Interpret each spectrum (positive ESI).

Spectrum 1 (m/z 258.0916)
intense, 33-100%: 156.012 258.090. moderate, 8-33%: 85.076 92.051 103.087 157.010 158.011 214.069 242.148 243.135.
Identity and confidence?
Likely formula C10H15N3O3S ([M+H]+, ion C10H16N3O3S+). This scan alone may not settle the call. (p = 0.70). It comes off at 33 s.
Peak assignments: m/z 85.076 C4H9N2+; m/z 103.087 C4H11N2O+; m/z 156.012 C6H6NO2S+; m/z 258.090 C10H16N3O3S+ (precursor)

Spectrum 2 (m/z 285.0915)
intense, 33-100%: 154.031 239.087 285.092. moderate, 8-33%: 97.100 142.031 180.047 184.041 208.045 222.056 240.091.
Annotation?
Tentative composition C12H17N2O4S+. This scan alone may not settle the call. It comes off at 33 s.

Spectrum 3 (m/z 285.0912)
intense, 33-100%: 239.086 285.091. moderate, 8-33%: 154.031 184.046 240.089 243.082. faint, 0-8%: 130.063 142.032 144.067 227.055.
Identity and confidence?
Likely formula C12H16N2O4S ([M+H]+, ion C12H17N2O4S+). Class: Carboxylic acids and derivatives. This scan alone may not settle the call. (p = 0.89). It comes off at 34 s.
Peak assignments: m/z 142.032 C6H8NOS+; m/z 144.067 C6H10NO3+; m/z 154.031 C7H8NOS+; m/z 239.086 C11H15N2O2S+ loss of CH2O2; m/z 285.091 C12H17N2O4S+ (precursor)
Chance of each structure for C12H16N2O4S [M+H]+: CC(=O)Nc1ccc(O)c(SCCC(N)C(=O)O)c1 (in silico): 0.16; something else: 0.84

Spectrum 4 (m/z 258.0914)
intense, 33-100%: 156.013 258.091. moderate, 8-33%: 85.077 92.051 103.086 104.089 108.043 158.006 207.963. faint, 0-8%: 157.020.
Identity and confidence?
Likely formula C10H15N3O3S ([M+H]+, ion C10H16N3O3S+). This scan alone may not settle the call. (p = 0.71). It comes off at 34 s.
Peak assignments: m/z 85.077 C4H9N2+; m/z 103.086 C4H11N2O+; m/z 156.013 C6H6NO2S+; m/z 258.091 C10H16N3O3S+ (precursor)

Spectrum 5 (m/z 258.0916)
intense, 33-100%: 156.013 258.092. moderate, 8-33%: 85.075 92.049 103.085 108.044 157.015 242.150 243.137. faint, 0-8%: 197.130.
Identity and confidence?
Composition C10H16N3O3S+; not identified further. This scan alone may not settle the call. It comes off at 35 s.

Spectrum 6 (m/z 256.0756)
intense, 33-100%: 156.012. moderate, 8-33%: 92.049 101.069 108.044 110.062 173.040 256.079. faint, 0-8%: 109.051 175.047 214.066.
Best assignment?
By mass alone: 92.049 C6H6N+. Ranked ion formulas (unconfirmed): C10H14N3O3S+ (score 0.14, explains 47%). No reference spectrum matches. It comes off at 37 s.

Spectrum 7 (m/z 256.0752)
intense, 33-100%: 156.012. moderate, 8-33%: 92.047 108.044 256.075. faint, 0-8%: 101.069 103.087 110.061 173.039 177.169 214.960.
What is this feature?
Likely formula C10H13N3O3S ([M+H]+, ion C10H14N3O3S+). (p = 0.82). It comes off at 37 s.
Peak assignments: m/z 103.087 C4H11N2O+; m/z 108.044 C6H6NO+; m/z 110.061 C6H8NO+; m/z 156.012 C6H6NO2S+; m/z 173.039 C6H9N2O2S+ loss of C4H5NO; m/z 256.075 C10H14N3O3S+ (precursor)
Chance of each structure for C10H13N3O3S [M+H]+: 4-amino-N-(5-oxopyrrolidin-3-yl)benzenesulfonamide, Nc1ccc(S(=O)(=O)NC2CNC(=O)C2)cc1: 0.10; N'-(4-aminophenyl)sulfonyl-3-oxobutanimidamide, CC(=O)CC(N)=NS(=O)(=O)c1ccc(N)cc1: 0.08; 4-amino-N-(5-methyl-2H-1,3-oxazol-3-yl)benzenesulfonamide, CC1=CN(NS(=O)(=O)c2ccc(N)cc2)CO1: 0.04; something else: 0.78

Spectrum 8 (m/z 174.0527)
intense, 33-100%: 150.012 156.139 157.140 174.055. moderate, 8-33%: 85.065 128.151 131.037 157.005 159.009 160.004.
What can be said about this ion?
Tentative composition C8H9NNaO2+. Another ion of the same compound would help confirm this. It comes off at 40 s.

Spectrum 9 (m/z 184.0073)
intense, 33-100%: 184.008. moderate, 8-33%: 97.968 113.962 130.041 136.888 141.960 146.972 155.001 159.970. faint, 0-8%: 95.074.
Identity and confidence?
Losses from the precursor: C3H6 to 141.960. No formula scored well. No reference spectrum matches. It comes off at 40 s.

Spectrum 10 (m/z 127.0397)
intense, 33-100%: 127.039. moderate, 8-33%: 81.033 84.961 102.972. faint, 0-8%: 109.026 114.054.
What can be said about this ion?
Tentative composition C6H7O3+. It comes off at 40 s.

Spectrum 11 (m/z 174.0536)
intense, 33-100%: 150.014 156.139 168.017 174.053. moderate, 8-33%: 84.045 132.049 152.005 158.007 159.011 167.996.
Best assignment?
Tentative composition C8H9NNaO2+. Another ion of the same compound would help confirm this. It comes off at 41 s.

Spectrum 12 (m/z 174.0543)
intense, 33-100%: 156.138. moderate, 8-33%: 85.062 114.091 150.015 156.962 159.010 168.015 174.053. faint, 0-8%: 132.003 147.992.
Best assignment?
Tentative composition C8H9NNaO2+. Another ion of the same compound would help confirm this. Much of the strong signal is not assigned to this ion. It comes off at 43 s.

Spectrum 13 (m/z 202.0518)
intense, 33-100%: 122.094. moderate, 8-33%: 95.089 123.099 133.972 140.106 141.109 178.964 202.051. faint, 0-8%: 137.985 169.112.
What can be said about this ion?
[M+Na]+ of C6H13NO3S; a weak lead is Cyclamate, O=S(=O)(O)NC1CCCCC1 or something close to it. (p = 0.60). It comes off at 47 s.
Peak assignments: m/z 122.094 C6H13NNa+ loss of SO3; m/z 202.051 C6H13NNaO3S+ (precursor)
Chance of each structure for C6H13NO3S [M+Na]+: Cyclamate, O=S(=O)(O)NC1CCCCC1: 0.39; something else: 0.61

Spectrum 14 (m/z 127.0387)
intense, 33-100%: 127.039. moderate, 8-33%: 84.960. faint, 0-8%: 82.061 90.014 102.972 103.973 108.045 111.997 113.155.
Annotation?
Tentative composition C6H7O3+. This scan alone may not settle the call. It comes off at 59 s.

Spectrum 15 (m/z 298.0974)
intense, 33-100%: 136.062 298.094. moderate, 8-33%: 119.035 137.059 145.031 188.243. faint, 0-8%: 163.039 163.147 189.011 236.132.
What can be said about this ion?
Tentatively 5'-methylthioadenosine, CSCC1OC(n2cnc3c(N)ncnc32)C(O)C1O (C11H15N5O3S, [M+H]+). Class: 5'-deoxyribonucleosides. (p = 0.58). It comes off at 60 s.
Peak assignments: m/z 119.035 C5H3N4+; m/z 136.062 C5H6N5+; m/z 137.059 C8H9O2+; m/z 145.031 C6H9O2S+; m/z 189.011 C9H5N2OS+; m/z 298.094 C11H16N5O3S+ (precursor)
Chance of each structure for C11H15N5O3S [M+H]+: 5'-methylthioadenosine, CSCC1OC(n2cnc3c(N)ncnc32)C(O)C1O: 0.58; CSC1C(O)C(CO)OC1n1cnc2c(N)ncnc21: 0.17; CC1(n2cnc3c(N)ncnc32)OC(CO)C(O)C1S: 0.05; something else: 0.20

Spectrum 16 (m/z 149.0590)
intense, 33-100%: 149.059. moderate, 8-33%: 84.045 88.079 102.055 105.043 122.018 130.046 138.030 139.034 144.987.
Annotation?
Tentative composition C9H9O2+. This scan alone may not settle the call. It comes off at 83 s.

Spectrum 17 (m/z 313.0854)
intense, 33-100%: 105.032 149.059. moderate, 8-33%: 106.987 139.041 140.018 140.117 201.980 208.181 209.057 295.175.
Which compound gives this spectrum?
Likely Acetaminophen mercapturate, CC(=O)Nc1ccc(O)c(SCC(NC(C)=O)C(=O)O)c1 (C13H16N2O5S, [M+H]+). Class: Carboxylic acids and derivatives. This scan alone may not settle the call. (p = 0.70). It comes off at 91 s.
Peak assignments: m/z 140.018 C6H6NOS+; m/z 149.059 C9H9O2+; m/z 201.980 C6H4NO5S+; m/z 209.057 C9H9N2O4+
Chance of each structure for C13H16N2O5S [M+H]+: Acetaminophen mercapturate, CC(=O)Nc1ccc(O)c(SCC(NC(C)=O)C(=O)O)c1: 0.70; something else: 0.30

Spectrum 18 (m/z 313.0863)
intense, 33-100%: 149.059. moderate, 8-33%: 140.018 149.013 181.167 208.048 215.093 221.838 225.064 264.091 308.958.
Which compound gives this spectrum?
Tentatively Acetaminophen mercapturate, CC(=O)Nc1ccc(O)c(SCC(NC(C)=O)C(=O)O)c1 (C13H16N2O5S, [M+H]+). This scan alone may not settle the call. (p = 0.67). It comes off at 93 s.
Peak assignments: m/z 140.018 C6H6NOS+; m/z 149.059 C9H9O2+; m/z 215.093 C10H15O5+ loss of C3H2N2S; m/z 225.064 C13H9N2O2+ loss of H8O3S
Chance of each structure for C13H16N2O5S [M+H]+: Acetaminophen mercapturate, CC(=O)Nc1ccc(O)c(SCC(NC(C)=O)C(=O)O)c1: 0.67; something else: 0.33

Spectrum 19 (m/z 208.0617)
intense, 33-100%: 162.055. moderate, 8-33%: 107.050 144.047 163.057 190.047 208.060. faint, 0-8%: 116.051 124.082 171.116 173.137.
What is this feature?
Tentative composition C10H10NO4+. This scan alone may not settle the call. (p = 0.69). It comes off at 94 s.
Peak assignments: m/z 107.050 C7H7O+; m/z 116.051 C8H6N+ loss of C2H4O4; m/z 162.055 C9H8NO2+ loss of CH2O2; m/z 208.060 C10H10NO4+ (precursor)
Chance of each structure for C10H9NO4 [M+H]+: 2-(6-hydroxy-2-oxo-1,3-dihydroindol-3-yl)acetic acid, O=C(O)CC1C(=O)Nc2cc(O)ccc21: 0.05; 2-(7-hydroxy-2-oxo-1,3-dihydroindol-3-yl)acetic acid, O=C(O)CC1C(=O)Nc2c(O)cccc21: 0.05; 2-(5-hydroxy-2-oxo-1,3-dihydroindol-3-yl)acetic acid, O=C(O)CC1C(=O)Nc2ccc(O)cc21 (in silico): 0.03; something else: 0.87

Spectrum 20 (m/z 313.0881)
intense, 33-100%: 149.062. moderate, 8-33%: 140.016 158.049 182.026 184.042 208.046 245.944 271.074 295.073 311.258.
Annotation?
Tentative composition C13H17N2O5S+. This scan alone may not settle the call. It comes off at 94 s.

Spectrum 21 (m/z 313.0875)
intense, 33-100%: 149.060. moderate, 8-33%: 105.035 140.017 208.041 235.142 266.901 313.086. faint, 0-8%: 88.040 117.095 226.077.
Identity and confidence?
Tentatively Acetaminophen mercapturate, CC(=O)Nc1ccc(O)c(SCC(NC(C)=O)C(=O)O)c1 (C13H16N2O5S, [M+H]+). Class: Carboxylic acids and derivatives. This scan alone may not settle the call. (p = 0.60). It comes off at 97 s.
Peak assignments: m/z 88.040 C3H6NO2+; m/z 105.035 C7H5O+; m/z 140.017 C6H6NOS+; m/z 149.060 C9H9O2+; m/z 313.086 C13H17N2O5S+ (precursor)
Chance of each structure for C13H16N2O5S [M+H]+: Acetaminophen mercapturate, CC(=O)Nc1ccc(O)c(SCC(NC(C)=O)C(=O)O)c1: 0.60; something else: 0.40

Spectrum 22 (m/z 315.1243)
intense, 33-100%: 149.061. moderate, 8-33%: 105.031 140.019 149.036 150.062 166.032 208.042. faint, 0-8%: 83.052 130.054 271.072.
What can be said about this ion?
Likely Diethylene glycol dibenzoate, O=C(OCCOCCOC(=O)c1ccccc1)c1ccccc1 (C18H18O5, [M+H]+). This scan alone may not settle the call. (p = 0.80). It comes off at 98 s.
Peak assignments: m/z 149.061 C9H9O2+ (*CCOC(=O)c1ccccc1)
Chance of each structure for C18H18O5 [M+H]+: Diethylene glycol dibenzoate, O=C(OCCOCCOC(=O)c1ccccc1)c1ccccc1: 0.80; something else: 0.20

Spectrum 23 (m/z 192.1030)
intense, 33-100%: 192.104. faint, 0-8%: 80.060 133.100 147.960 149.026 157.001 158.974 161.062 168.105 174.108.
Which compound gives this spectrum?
Tentative composition C11H14NO2+. This scan alone may not settle the call. It comes off at 120 s.

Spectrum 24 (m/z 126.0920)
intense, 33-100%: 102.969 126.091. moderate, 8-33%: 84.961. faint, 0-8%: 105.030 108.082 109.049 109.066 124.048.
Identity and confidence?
Tentative composition C7H12NO+. It comes off at 124 s.

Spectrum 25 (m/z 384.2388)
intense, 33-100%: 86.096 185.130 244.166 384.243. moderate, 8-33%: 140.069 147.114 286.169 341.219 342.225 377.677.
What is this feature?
By mass alone: 86.096 C5H12N+. No formula scored well. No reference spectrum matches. It comes off at 128 s.

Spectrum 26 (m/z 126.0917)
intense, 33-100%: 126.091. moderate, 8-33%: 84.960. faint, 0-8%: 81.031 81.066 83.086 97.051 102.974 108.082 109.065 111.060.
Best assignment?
Tentative composition C7H12NO+. It comes off at 129 s.

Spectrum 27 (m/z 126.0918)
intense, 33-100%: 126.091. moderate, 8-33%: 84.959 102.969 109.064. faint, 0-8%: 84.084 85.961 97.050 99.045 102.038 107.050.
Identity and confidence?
Tentative composition C7H12NO+. This scan alone may not settle the call. It comes off at 130 s.

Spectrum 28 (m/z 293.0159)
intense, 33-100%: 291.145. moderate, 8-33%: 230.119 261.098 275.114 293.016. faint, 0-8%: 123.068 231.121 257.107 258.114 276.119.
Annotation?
Tentative composition C9H10N4NaO2S2+. This scan alone may not settle the call. Much of the strong signal is not assigned to this ion. It comes off at 131 s.

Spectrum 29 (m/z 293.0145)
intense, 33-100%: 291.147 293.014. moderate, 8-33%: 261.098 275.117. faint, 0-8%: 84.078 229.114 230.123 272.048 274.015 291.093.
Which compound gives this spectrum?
Tentative composition C9H10N4NaO2S2+. This scan alone may not settle the call. Much of the strong signal is not assigned to this ion. It comes off at 133 s.

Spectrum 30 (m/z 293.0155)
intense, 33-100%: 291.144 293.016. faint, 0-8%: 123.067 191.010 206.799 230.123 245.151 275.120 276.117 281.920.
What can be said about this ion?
Tentative composition C9H10N4NaO2S2+. This scan alone may not settle the call. It comes off at 134 s.

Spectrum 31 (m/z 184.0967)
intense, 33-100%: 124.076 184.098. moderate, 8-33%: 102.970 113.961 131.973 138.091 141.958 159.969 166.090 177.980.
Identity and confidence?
Likely formula C9H13NO3 ([M+H]+, ion C9H14NO3+). It comes off at 136 s.

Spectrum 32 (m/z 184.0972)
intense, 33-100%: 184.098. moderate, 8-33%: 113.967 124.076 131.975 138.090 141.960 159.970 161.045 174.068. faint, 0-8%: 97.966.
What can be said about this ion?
Likely formula C9H13NO3 ([M+H]+, ion C9H14NO3+). It comes off at 136 s.

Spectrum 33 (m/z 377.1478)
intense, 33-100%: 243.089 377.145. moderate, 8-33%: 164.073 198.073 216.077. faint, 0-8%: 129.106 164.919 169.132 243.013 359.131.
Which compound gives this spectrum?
Tentatively Riboflavin, Cc1cc2nc3c(=O)[nH]c(=O)nc-3n(CC(O)C(O)C(O)CO)c2cc1C (C17H20N4O6, [M+H]+). (p = 0.58). It comes off at 137 s.
Peak assignments: m/z 198.073 C4H12N3O6+; m/z 216.077 C11H10N3O2+; m/z 377.145 C17H21N4O6+ (precursor)
Chance of each structure for C17H20N4O6 [M+H]+: Riboflavin, Cc1cc2nc3c(=O)[nH]c(=O)nc-3n(CC(O)C(O)C(O)CO)c2cc1C: 0.58; something else: 0.42

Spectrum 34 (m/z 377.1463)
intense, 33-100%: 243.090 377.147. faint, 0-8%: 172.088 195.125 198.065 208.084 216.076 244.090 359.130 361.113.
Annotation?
Likely Riboflavin, Cc1cc2nc3c(=O)[nH]c(=O)nc-3n(CC(O)C(O)C(O)CO)c2cc1C (C17H20N4O6, [M+H]+). Class: Pteridines and derivatives. (p = 0.78). It comes off at 137 s.
Peak assignments: m/z 195.125 C9H15N4O+; m/z 216.076 C11H10N3O2+; m/z 361.113 C16H17N4O6+ loss of CH4; m/z 377.147 C17H21N4O6+ (precursor)
Chance of each structure for C17H20N4O6 [M+H]+: Riboflavin, Cc1cc2nc3c(=O)[nH]c(=O)nc-3n(CC(O)C(O)C(O)CO)c2cc1C: 0.78; Cc1cc2nc3[nH]c(=O)n(CC(O)C(O)C(O)CO)c(=O)c3nc2cc1C: 0.08; Cc1ccc2c(nc3c(=O)[nH]c(=O)nc-3n2CC(O)C(O)C(O)CO)c1C: 0.05; something else: 0.09

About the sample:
Organism or sample type: Homo sapiens
Acquired on: impact
Method: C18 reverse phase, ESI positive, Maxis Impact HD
Time: day 18
Material: feces
Clinical group: healthy
Extract: ethanol-water (9:1)
Data set: Malawi Legume Study
